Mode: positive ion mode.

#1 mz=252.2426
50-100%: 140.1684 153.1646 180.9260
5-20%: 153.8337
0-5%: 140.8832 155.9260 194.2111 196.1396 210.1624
Composition C15H30N3+; not identified further. This scan alone may not settle the call. Some main peaks are unassigned, so the spectrum may be mixed. Eluted at 74.3 min.

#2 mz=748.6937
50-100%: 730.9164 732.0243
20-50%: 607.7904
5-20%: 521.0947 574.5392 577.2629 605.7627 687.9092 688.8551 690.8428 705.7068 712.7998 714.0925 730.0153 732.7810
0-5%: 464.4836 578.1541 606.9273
Best ion formula, uncertain: C51H90NO2+. Eluted at 74.4 min.

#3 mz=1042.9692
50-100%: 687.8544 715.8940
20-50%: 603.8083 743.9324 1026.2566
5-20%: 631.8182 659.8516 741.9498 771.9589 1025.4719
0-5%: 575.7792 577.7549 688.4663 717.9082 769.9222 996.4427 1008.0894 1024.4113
Best ion formula, uncertain: C67H128NO6+. Eluted at 74.4 min.

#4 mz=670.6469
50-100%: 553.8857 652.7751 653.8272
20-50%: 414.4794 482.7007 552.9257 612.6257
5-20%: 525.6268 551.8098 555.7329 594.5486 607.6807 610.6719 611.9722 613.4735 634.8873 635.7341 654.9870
Best ion formula, uncertain: C45H84NO2+. This scan alone may not settle the call. Eluted at 74.4 min.

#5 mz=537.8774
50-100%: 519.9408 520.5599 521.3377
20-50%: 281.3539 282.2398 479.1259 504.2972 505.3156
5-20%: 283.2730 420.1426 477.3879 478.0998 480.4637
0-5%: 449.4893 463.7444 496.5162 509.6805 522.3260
Likely inorganic or metal-containing ion. This scan alone may not settle the call. (p = 0.78). Eluted at 74.4 min.

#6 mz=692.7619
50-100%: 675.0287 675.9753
Likely inorganic or metal-containing ion. This scan alone may not settle the call. (p = 0.78). Eluted at 74.5 min.

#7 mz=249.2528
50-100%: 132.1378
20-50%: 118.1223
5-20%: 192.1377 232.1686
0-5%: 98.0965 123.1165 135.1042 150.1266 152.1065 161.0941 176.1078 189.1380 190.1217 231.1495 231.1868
Fragments with one fitting formula: 132.1378 C7H18NO+, 118.1223 C6H16NO+. Eluted at 74.6 min.

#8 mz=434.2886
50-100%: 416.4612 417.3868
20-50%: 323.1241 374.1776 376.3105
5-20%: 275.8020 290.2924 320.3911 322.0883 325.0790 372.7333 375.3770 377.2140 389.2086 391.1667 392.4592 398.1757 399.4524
Best ion formula, uncertain: C25H40NO5+. Some main peaks are unassigned, so the spectrum may be mixed. Eluted at 74.6 min.

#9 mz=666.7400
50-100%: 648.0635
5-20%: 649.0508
Likely inorganic or metal-containing ion. This scan alone may not settle the call. (p = 0.75). Eluted at 74.7 min.

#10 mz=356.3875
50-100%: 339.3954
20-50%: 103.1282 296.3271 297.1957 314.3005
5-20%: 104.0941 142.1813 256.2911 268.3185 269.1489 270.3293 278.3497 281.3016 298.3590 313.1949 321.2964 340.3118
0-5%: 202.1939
Best ion formula, uncertain: C23H50NO+. This scan alone may not settle the call. Some main peaks are unassigned, so the spectrum may be mixed. Eluted at 74.8 min.

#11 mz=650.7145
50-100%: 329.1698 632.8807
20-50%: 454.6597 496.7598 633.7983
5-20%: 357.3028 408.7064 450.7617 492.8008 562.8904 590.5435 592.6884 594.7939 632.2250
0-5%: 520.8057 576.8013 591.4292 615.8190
Best ion formula, uncertain: C44H92NO+. This scan alone may not settle the call. Eluted at 74.9 min.

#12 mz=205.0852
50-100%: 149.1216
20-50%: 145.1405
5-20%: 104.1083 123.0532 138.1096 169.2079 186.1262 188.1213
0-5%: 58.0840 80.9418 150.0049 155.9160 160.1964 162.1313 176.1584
Best ion formula, uncertain: C12H13O3+. This scan alone may not settle the call. Some main peaks are unassigned, so the spectrum may be mixed. Eluted at 75.0 min.

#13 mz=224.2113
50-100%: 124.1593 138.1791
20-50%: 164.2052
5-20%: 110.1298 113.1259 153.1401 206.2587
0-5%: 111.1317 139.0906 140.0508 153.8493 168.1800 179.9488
Composition C13H26N3+; not identified further. This scan alone may not settle the call. Some main peaks are unassigned, so the spectrum may be mixed. Eluted at 75.0 min.

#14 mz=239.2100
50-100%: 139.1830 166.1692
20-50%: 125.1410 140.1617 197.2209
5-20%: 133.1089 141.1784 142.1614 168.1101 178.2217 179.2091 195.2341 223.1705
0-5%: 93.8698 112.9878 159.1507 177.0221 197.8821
Composition C14H27N2O+; not identified further. This scan alone may not settle the call. Some main peaks are unassigned, so the spectrum may be mixed. Eluted at 75.1 min.

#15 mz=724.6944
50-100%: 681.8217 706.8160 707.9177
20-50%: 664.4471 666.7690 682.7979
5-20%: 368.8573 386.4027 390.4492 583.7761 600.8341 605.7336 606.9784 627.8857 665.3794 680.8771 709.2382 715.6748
Best ion formula, uncertain: C49H90NO2+. Some main peaks are unassigned, so the spectrum may be mixed. Eluted at 75.1 min.

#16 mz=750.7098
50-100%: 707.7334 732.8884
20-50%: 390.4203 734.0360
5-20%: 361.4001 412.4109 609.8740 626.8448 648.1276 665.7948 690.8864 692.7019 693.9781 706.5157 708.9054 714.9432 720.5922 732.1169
Best ion formula, uncertain: C51H92NO2+. Eluted at 75.2 min.

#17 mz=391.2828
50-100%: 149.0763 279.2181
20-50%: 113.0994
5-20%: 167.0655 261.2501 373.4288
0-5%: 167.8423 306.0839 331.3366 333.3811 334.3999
Best ion formula, uncertain: C24H39O4+. This scan alone may not settle the call. Some main peaks are unassigned, so the spectrum may be mixed. Eluted at 75.2 min.

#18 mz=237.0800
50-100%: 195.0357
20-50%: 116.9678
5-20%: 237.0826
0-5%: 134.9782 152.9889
Likely calcium adduct ion: CaC8H21O3S+. (p = 0.93). Eluted at 75.3 min.

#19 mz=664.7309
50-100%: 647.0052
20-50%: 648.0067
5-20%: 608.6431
Likely inorganic or metal-containing ion. This scan alone may not settle the call. (p = 0.77). Eluted at 75.4 min.

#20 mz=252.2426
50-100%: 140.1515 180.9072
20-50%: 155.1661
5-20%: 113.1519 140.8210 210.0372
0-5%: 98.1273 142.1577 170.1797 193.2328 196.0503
Composition C15H30N3+; not identified further. This scan alone may not settle the call. Some main peaks are unassigned, so the spectrum may be mixed. Eluted at 75.4 min.

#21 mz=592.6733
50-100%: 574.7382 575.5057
Best ion formula, uncertain: C41H86N+. This scan alone may not settle the call. Eluted at 75.4 min.

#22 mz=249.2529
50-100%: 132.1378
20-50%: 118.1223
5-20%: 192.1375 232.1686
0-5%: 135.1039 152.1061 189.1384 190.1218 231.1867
Fragments with one fitting formula: 132.1378 C7H18NO+, 118.1223 C6H16NO+. Eluted at 75.7 min.

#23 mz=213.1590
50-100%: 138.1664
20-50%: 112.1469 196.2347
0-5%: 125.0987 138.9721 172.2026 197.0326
Best ion formula, uncertain: C11H21N2O2+. Some main peaks are unassigned, so the spectrum may be mixed. Eluted at 75.8 min.

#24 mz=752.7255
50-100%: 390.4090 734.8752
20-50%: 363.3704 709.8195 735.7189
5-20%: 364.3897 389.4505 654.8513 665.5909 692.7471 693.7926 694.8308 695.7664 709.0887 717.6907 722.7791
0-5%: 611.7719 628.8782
Best ion formula, uncertain: C51H94NO2+. Eluted at 76.0 min.

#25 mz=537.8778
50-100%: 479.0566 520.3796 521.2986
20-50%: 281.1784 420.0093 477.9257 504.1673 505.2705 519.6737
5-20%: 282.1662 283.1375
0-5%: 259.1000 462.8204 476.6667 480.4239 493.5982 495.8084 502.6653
Likely inorganic or metal-containing ion. This scan alone may not settle the call. (p = 0.78). Eluted at 76.0 min.

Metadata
Sample origin: Homo sapiens
Instrument: LTQ Orbitrap Velos
Study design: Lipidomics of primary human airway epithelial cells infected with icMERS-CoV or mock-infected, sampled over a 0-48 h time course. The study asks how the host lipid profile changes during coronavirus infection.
Treatment: icMERS-CoV infection
Time: 12 h
Method: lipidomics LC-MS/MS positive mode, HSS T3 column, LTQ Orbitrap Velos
Material: primary human airway epithelial cells
Project: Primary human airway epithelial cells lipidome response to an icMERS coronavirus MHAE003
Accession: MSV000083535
